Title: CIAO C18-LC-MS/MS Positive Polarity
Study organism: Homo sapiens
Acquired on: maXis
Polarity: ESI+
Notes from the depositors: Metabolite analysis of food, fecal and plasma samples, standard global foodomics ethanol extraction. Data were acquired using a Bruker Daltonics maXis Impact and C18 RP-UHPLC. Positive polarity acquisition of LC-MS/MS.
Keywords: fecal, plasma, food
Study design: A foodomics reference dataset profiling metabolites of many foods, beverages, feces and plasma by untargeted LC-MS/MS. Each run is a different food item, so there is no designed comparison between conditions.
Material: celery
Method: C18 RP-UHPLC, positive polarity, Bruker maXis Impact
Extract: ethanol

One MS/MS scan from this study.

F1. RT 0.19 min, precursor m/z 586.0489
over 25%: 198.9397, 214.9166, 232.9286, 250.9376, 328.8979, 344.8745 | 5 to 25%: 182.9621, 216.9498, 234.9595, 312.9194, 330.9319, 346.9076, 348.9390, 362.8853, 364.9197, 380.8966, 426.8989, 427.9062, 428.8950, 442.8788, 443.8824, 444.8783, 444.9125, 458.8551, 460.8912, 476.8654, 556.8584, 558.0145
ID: Likely inorganic or metal-containing ion.
